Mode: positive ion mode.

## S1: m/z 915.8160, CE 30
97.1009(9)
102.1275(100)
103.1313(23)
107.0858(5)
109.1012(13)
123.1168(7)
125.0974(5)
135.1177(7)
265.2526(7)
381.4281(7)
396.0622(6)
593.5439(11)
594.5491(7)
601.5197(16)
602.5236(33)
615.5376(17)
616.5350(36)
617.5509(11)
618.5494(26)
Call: Fragments with one fitting formula: 123.1168 C9H15+, 109.1012 C8H13+, 107.0858 C8H11+, 102.1275 C6H16N+, 97.1009 C7H13+. The spectrum may be mixed. RT 21.0 min.

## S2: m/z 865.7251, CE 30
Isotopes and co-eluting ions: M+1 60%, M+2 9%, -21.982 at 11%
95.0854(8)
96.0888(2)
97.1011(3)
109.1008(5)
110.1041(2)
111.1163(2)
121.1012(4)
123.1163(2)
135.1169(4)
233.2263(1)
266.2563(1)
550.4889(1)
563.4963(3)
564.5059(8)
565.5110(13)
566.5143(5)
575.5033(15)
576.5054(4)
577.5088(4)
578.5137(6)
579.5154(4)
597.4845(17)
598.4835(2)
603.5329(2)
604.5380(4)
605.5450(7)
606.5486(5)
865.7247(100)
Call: Ion formula C54H98NaO6+; adduct and structure open. Another ion of the same compound would help confirm this. RT 21.0 min.

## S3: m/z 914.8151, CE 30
97.1011(6) [C7H13+]
102.1275(100)
103.1309(8)
105.0697(4) [C8H9+]
109.1008(10) [C8H13+]
119.0858(5) [C9H11+]
121.1008(8) [C9H13+]
123.1172(5) [C9H15+]
135.1168(7) [C10H15+]
149.1332(4) [C11H17+]
591.5294(4)
592.5349(9)
593.5435(7)
600.5052(4)
601.5145(16)
615.5342(21) [C40H71O4+]
617.5463(13)
618.5536(5)
628.5354(4)
629.5479(5) [C41H73O4+]
Call: Ion formula probably C58H108NO6+. A better scan would help confirm this. Estimated probability 0.77. The spectrum may be mixed. RT 21.0 min.

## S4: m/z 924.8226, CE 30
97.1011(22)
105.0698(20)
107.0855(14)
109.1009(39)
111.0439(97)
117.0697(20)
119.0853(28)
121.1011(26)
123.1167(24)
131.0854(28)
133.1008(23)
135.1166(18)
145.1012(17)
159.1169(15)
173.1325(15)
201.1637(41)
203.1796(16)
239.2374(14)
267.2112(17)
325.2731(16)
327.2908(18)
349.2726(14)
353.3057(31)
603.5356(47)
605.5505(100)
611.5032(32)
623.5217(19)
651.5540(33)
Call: Fragments with one fitting formula: 173.1325 C13H17+, 159.1169 C12H15+, 145.1012 C11H13+, 135.1166 C10H15+, 133.1008 C10H13+, 131.0854 C10H11+, 123.1167 C9H15+, 121.1011 C9H13+, 119.0853 C9H11+, 117.0697 C9H9+, 111.0439 C6H7O2+, 109.1009 C8H13+, 107.0855 C8H11+, 105.0698 C8H9+, 97.1011 C7H13+. The spectrum may be mixed. RT 21.0 min.

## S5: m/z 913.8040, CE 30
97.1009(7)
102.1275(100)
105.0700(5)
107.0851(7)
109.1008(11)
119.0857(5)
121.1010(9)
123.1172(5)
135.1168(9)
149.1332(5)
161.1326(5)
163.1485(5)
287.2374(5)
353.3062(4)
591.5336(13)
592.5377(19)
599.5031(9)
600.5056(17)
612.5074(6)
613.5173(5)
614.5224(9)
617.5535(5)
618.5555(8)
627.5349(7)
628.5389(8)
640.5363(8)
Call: Ion formula probably C58H106NO6+. The selected precursor is its M+1 isotope peak. Estimated probability 0.87. The spectrum may be mixed. RT 21.0 min.

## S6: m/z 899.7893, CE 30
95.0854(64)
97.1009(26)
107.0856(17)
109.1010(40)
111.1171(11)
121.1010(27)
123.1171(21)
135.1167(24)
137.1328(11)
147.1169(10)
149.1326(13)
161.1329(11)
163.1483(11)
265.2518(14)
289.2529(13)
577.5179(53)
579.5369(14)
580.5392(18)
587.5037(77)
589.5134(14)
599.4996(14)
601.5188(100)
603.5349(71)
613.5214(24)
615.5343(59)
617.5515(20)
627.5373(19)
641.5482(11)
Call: Ion formula probably C57H104NO6+. The spectrum may be mixed. RT 21.0 min.

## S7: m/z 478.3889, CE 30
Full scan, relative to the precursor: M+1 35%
88.1119(100) [C5H14N+]
Call: Ion formula C29H52NO4+; adduct and structure open. Class: Steroids and steroid derivatives. A better scan would help confirm this. Estimated probability 0.92. RT 21.0 min.

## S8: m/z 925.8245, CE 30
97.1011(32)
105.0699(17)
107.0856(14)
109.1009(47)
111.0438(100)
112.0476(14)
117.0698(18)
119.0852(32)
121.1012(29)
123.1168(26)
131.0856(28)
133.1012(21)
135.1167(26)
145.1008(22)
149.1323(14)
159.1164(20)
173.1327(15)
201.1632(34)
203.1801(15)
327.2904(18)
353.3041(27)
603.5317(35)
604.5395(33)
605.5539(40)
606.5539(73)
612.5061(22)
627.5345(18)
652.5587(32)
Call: Fragments with one fitting formula: 173.1327 C13H17+, 159.1164 C12H15+, 149.1323 C11H17+, 145.1008 C11H13+, 135.1167 C10H15+, 133.1012 C10H13+, 131.0856 C10H11+, 123.1168 C9H15+, 121.1012 C9H13+, 119.0852 C9H11+, 117.0698 C9H9+, 111.0438 C6H7O2+, 109.1009 C8H13+, 107.0856 C8H11+, 105.0699 C8H9+, 97.1011 C7H13+. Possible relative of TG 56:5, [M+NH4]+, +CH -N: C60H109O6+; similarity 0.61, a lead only. The spectrum may be mixed. RT 21.0 min.

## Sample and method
Organism or sample type: Caenorhabditis elegans
Mass spectrometer: Thermo Orbitrap ID-X Tribrid
Method: positive mode lipidomics, C18
Time: day 1 adult
Material: whole worms (day 1 adults)
Genotype: osm-8(dr170) mutant
Medium: NGM plates with OP50, 51 mM NaCl
Sample: sample source: C.Elegans tissue
Dataset: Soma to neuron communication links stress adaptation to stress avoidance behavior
